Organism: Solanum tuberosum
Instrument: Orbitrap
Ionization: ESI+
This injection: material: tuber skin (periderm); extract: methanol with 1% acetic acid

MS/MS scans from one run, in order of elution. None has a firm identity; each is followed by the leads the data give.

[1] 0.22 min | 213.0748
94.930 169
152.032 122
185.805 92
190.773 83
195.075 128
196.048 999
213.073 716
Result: Composition C6H14KN4O2+; not identified further. This ion alone may not settle the call.

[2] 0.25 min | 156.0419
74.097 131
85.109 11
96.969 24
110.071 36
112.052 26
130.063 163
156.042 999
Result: Losses from the precursor: CO2 to 112.052, C3H9N to 96.969. Formula: undetermined. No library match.

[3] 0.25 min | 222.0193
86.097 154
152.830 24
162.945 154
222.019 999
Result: Losses from the precursor: C3H9N to 162.945. Ion formula probably C5H13KNO4S+. This scan alone may not settle the call.

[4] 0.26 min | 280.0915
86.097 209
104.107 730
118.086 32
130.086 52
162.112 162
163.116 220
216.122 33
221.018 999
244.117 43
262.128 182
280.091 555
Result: Losses from the precursor: C3H9N to 221.018. Fragments: 162.112 C7H16NO3+, 130.086 C6H12NO2+, 104.107 C5H14NO+, 86.097 C5H12N+. Best structure, with high confidence: Glycero-3-phosphocholine, C[N+](C)(C)CCOP(=O)([O-])OCC(O)CO (C8H20NO6P, [M+Na]+).

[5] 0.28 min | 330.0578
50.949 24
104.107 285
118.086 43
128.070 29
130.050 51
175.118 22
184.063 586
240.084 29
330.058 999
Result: Ion formula probably C11H17KNO8+. This ion alone may not settle the call.

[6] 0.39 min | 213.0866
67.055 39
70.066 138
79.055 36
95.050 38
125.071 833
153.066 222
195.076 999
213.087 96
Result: Losses from the precursor: H2O to 195.076, C2H4O2 to 153.066. Tentatively O=C(O)CC1NC(=O)C2CCCN2C1=O or a related isomer (C9H12N2O4, [M+H]+). Likely class: Carboxylic acids and derivatives. (p = 0.57).
Possible structures for C9H12N2O4 [M+H]+ (probability): O=C(O)CC1NC(=O)C2CCCN2C1=O, p=57%; something else, p=43%

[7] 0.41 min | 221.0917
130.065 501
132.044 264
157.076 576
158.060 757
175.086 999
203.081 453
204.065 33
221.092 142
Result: Losses from the precursor: H2O to 203.081, CH2O2 to 175.086, CH2O2 + H2O to 157.076. Main product ions: 175.086 C10H11N2O+, 158.060 C10H8NO+, 157.076 C10H9N2+. Tentatively Oxindolylalanine, NC(CC1C(=O)Nc2ccccc21)C(=O)O (C11H12N2O3, [M+H]+). Likely class: Indoles and derivatives. (p = 0.64).
Possible structures for C11H12N2O3 [M+H]+ (probability): Oxindolylalanine, NC(CC1C(=O)Nc2ccccc21)C(=O)O, p=64%; O=C(O)C1CC2c3ccccc3NOC2N1, p=4%; 2-(3-amino-2-oxo-3,4-dihydro-1H-quinolin-4-yl)acetic acid, NC1C(=O)Nc2ccccc2C1CC(=O)O, p=4%; O=C(O)C1CC2(O)c3ccccc3NC2N1, p=3%; something else, p=25%

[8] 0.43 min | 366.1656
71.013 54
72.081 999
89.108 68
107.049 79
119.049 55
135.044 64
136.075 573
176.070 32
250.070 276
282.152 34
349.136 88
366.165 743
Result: Peaks explained: 136.075 C8H10NO+, 107.049 C7H7O+, 89.108 C4H13N2+, 72.081 C4H10N+. Tentatively Cathestatin B, NCCCCNC(=O)C(Cc1ccc(O)cc1)NC(=O)C1OC1C(=O)O (C17H23N3O6, [M+H]+). Likely class: Carboxylic acids and derivatives. (p = 0.54).
Possible structures for C17H23N3O6 [M+H]+ (probability): Cathestatin B, NCCCCNC(=O)C(Cc1ccc(O)cc1)NC(=O)C1OC1C(=O)O, p=54%; something else, p=46%

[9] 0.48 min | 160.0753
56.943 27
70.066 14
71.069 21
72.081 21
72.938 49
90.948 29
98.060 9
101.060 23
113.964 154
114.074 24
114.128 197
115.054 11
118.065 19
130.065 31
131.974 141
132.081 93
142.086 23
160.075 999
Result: Losses from the precursor: CO to 132.081, CH2O to 130.065. Fragments: 132.081 C9H10N+, 130.065 C9H8N+, 118.065 C8H8N+, 115.054 C9H7+. C10H10NO+; most likely C10H9NO as [M+H]+. No structure assigned.

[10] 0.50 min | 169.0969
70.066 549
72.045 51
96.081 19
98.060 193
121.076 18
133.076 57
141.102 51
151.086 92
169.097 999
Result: Losses from the precursor: H2O to 151.086, 2 H2O to 133.076. Fragment formulas: 151.086 C8H11N2O+, 141.102 C7H13N2O+, 133.076 C8H9N2+, 98.060 C5H8NO+, 72.045 C3H6NO+, 70.066 C4H8N+. Likely Cyclo(-Ala-Pro), CC1N=C(O)C2CCCN2C1=O (C8H12N2O2, [M+H]+). Likely class: Carboxylic acids and derivatives. (p = 0.70).
Possible structures for C8H12N2O2 [M+H]+ (probability): Cyclo(-Ala-Pro), CC1N=C(O)C2CCCN2C1=O, p=70%; something else, p=30%

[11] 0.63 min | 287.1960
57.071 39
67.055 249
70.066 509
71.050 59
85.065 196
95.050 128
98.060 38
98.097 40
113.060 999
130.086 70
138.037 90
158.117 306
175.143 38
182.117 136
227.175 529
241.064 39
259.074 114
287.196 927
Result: Losses from the precursor: C2H4O2 to 227.175. Ion formula probably C14H27N2O4+. (p = 0.82)

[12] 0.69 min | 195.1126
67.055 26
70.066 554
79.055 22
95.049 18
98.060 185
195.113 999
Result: Main product ions: 98.060 C5H8NO+, 70.066 C4H8N+, 67.055 C5H7+. Tentatively O=C1C2CCCN2C(=O)C2CCCN12 or a related isomer (C10H14N2O2, [M+H]+). (p = 0.66).
Possible structures for C10H14N2O2 [M+H]+ (probability): O=C1C2CCCN2C(=O)C2CCCN12, p=66%; something else, p=34%

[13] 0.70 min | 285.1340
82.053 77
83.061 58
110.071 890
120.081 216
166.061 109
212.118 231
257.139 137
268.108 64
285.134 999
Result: Losses from the precursor: CO to 257.139. Peaks explained: 268.108 C15H14N3O2+, 257.139 C14H17N4O+, 212.118 C13H14N3+, 166.061 C7H8N3O2+, 120.081 C8H10N+, 110.071 C5H8N3+. Likely CYCLO(-HIS-PHE), O=C1NC(Cc2cnc[nH]2)C(=O)NC1Cc1ccccc1 or a close isomer (C15H16N4O2, [M+H]+). Likely class: Carboxylic acids and derivatives. (p = 0.71).
Possible structures (probability): CYCLO(-HIS-PHE), O=C1NC(Cc2cnc[nH]2)C(=O)NC1Cc1ccccc1 as [M+H]+, p=71%; Phe-his, NC(Cc1ccccc1)C(=O)NC(Cc1cnc[nH]1)C(=O)O as [M+H-H2O]+, p=9%; something else, p=20%

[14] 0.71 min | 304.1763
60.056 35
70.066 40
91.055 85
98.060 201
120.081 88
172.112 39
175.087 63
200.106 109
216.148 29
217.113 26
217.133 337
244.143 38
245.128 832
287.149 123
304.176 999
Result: Fragment formulas: 120.081 C8H10N+, 98.060 C5H8NO+, 91.055 C7H7+. Likely N=C(N)NCCCC1NC(=O)C(Cc2ccccc2)NC1=O or a close isomer (C15H21N5O2, [M+H]+). Likely class: Carboxylic acids and derivatives. (p = 0.74).
Possible structures for C15H21N5O2 [M+H]+ (probability): N=C(N)NCCCC1NC(=O)C(Cc2ccccc2)NC1=O, p=74%; something else, p=26%

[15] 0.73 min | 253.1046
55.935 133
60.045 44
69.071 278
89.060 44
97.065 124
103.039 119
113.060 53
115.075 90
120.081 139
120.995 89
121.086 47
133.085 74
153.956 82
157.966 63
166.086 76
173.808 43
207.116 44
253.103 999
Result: By mass alone: 120.081 C8H10N+, 113.060 C6H9O2+, 103.039 C4H7O3+, 97.065 C6H9O+, 89.060 C4H9O2+, 69.071 C5H9+, 60.045 C2H6NO+. Commonly read as 120.081 (phenylalanine immonium), 89.060 (polyethylene glycol unit), though other structures fit. Formula: undetermined. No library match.
